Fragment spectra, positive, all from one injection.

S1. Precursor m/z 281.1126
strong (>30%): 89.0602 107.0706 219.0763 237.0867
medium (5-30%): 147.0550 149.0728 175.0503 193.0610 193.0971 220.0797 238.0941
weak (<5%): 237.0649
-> Tentative formulas, best first: C13H17N2O5+ (94% of fragment height). If right, neutral C13H16N2O5, [M+H]+. Under C13H17N2O5+: main product ions: 237.0867 C11H13N2O4+, 219.0763 C11H11N2O3+, 193.0971 C10H13N2O2+, 175.0503 C9H7N2O2+, 107.0706 C4H11O3+, 89.0602 C4H9O2+. Eluted at 0.1 min.

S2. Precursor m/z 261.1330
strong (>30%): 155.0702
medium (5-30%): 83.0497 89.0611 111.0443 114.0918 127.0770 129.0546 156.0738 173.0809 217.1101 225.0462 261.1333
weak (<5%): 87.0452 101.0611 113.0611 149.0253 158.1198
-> Likely magnesium adduct ion: MgC12H19N3O2+. Eluted at 0.1 min.

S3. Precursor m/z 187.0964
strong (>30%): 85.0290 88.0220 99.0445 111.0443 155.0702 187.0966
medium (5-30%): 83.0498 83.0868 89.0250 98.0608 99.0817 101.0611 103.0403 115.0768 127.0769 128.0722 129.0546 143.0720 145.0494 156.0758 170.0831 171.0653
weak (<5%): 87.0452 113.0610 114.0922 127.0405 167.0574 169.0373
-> Mass differences fit C3H6 to 145.0494. Fragments: 171.0653 C8H11O4+, 129.0546 C6H9O3+, 111.0443 C6H7O2+, 99.0445 C5H7O2+, 85.0290 C4H5O2+, 83.0498 C5H7O+. Likely formula C9H14O4 ([M+H]+, ion C9H15O4+). Eluted at 0.1 min.
Structure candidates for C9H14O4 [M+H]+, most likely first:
4-(1-methoxyethoxy)-2,5-dimethylfuran-3-one, COC(C)OC1=C(C)OC(C)C1=O: 0.16
something else: 0.84

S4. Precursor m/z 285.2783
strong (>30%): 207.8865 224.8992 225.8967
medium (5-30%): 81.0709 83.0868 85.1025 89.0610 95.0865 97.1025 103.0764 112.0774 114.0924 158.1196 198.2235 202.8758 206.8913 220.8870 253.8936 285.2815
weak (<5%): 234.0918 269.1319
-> Ion formula C18H37O2+; adduct and structure open. This scan alone may not settle the call. Much of the strong signal is not assigned to this ion. Eluted at 0.1 min.

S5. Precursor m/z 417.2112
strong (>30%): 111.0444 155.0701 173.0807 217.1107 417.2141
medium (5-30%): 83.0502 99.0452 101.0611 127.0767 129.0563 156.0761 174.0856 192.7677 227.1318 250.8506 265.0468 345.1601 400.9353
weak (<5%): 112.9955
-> Fragments: 173.0807 C8H13O4+, 111.0444 C6H7O2+. Likely formula C20H32O9 ([M+H]+, ion C20H33O9+). Eluted at 0.1 min.
Structure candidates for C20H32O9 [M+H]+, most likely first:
O=C1CCCCC(=O)OCCOCCOC(=O)CCCCC(=O)OCCCCO1 (in silico): 0.12
CC1CCOC(=O)CCCCC(=O)OCCOCCOC(=O)CCCCC(=O)O1 (in silico): 0.03
something else: 0.85

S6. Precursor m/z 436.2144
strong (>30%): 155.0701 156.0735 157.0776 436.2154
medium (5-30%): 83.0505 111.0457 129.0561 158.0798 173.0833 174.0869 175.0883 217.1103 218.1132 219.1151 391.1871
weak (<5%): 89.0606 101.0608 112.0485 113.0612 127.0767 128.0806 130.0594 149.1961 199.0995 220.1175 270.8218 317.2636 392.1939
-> Likely magnesium adduct ion: MgC16H34N3O9+. Eluted at 0.1 min.

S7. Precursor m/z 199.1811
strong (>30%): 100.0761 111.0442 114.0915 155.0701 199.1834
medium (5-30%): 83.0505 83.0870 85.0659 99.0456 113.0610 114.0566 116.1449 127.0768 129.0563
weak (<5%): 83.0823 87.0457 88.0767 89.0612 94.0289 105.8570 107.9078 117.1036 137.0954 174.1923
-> Ion formula probably C11H23N2O+. This scan alone may not settle the call. Eluted at 0.1 min.

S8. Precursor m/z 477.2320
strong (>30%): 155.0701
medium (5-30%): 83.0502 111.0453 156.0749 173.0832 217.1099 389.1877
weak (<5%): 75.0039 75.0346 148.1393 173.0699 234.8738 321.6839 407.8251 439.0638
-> Peaks explained: 217.1099 C10H17O5+, 173.0832 C8H13O4+. Likely formula C22H36O11 ([M+H]+, ion C22H37O11+). Eluted at 0.1 min.
Structure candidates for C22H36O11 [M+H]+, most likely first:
O=C1CCCCC(=O)OCCOCCOC(=O)CCCCC(=O)OCCOCCOCCO1 (in silico): 0.20
something else: 0.80

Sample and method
Sample origin: Homo sapiens
Instrument: Q Exactive
Study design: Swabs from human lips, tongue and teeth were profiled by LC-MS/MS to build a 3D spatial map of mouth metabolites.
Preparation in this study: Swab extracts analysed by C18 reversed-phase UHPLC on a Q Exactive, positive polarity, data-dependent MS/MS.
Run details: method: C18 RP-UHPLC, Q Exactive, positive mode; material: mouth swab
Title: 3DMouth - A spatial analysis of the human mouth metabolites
Tags: Human, Swab, Mouth, Teeth
Accession: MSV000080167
